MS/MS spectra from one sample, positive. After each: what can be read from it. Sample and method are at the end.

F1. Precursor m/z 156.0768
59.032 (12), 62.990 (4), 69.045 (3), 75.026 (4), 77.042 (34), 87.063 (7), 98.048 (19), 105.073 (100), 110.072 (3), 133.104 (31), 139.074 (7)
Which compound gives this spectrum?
Best ion formula, uncertain: C6H10N3O2+. A better scan would help confirm this. Much of the strong signal is not assigned to this ion. RT = 1212 s

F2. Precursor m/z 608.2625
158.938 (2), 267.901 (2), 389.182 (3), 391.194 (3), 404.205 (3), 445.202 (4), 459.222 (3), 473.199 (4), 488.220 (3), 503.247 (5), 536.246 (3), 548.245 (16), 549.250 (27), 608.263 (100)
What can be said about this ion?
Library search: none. Candidate ion formulas, none certain: C35H39NNaO7+ (score 0.16, explains 83%). RT = 1197 s

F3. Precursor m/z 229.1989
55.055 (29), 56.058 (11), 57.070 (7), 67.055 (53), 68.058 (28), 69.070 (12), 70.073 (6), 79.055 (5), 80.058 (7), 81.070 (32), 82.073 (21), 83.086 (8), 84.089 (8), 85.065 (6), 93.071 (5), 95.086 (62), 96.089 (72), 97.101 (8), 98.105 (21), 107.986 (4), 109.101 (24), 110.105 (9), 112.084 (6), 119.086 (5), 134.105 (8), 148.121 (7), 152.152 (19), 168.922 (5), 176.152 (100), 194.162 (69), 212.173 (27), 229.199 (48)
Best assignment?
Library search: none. No formula scored well. Precursor loses NH3 to 212.173, H2O + NH3 to 194.162. Fragments with one fitting formula: 97.101 C7H13+, 83.086 C6H11+, 69.070 C5H9+, 57.070 C4H9+, 55.055 C4H7+. RT = 1219 s

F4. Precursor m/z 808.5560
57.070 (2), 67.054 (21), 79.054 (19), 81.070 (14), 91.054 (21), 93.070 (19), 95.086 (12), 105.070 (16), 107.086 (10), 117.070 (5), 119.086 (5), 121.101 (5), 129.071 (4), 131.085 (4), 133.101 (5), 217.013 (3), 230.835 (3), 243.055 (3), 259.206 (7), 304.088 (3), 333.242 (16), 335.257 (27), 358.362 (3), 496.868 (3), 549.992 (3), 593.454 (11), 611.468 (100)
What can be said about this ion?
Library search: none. No formula scored well. Fragments with one fitting formula: 121.101 C9H13+, 107.086 C8H11+, 105.070 C8H9+, 95.086 C7H11+, 93.070 C7H9+, 91.054 C7H7+, 81.070 C6H9+, 79.054 C6H7+, 67.054 C5H7+. Commonly read as 91.054 (benzyl or tropylium), though other structures fit. RT = 1234 s

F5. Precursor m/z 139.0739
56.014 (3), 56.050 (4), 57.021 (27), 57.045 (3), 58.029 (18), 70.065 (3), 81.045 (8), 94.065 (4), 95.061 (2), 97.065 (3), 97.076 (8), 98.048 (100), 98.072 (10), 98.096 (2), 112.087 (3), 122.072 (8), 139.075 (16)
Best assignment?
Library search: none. No formula scored well. Fragments with one fitting formula: 122.072 C6H8N3+, 98.072 C4H8N3+, 97.076 C5H9N2+, 81.045 C4H5N2+. RT = 1216 s

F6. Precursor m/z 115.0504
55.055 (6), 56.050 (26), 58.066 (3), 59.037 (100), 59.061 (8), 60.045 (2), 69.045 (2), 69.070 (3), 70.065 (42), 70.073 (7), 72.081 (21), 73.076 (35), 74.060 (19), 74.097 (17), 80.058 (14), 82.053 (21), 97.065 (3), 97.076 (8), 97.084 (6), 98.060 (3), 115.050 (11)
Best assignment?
Best ion formula, uncertain: C4H7N2O2+. RT = 1213 s

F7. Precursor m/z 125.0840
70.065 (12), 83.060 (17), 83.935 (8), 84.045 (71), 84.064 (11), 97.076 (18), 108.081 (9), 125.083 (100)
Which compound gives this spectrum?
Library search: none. No formula scored well. Fragments with one fitting formula: 108.081 C7H10N+, 97.076 C5H9N2+, 84.045 C4H6NO+, 83.060 C4H7N2+, 70.065 C4H8N+. Commonly read as 84.045 (glutamate or glutamine fragment), 70.065 (proline immonium), though other structures fit. RT = 1213 s

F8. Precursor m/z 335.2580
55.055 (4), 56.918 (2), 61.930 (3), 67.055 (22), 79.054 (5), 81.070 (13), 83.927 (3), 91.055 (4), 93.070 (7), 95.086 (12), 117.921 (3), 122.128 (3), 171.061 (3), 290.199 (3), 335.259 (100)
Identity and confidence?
Probably MG 18:3, C21H36O4, as [M+H-H2O]+. Estimated probability 0.80. RT = 1204 s.
Annotated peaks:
55.055 C4H7+
67.055 C5H7+
79.054 C6H7+
81.070 C6H9+
91.055 C7H7+
93.070 C7H9+
95.086 C7H11+
335.259 C21H35O3+ (precursor)

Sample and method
Source: Camellia sinensis
MS platform: Thermo Q-Exactive Focus
Treatment: Qian-liang tea
Time: 2 years storage
Material: dark tea leaves
Factory: China Tea (Hunan) Anhua 1st Factory Co. Ltd
Title: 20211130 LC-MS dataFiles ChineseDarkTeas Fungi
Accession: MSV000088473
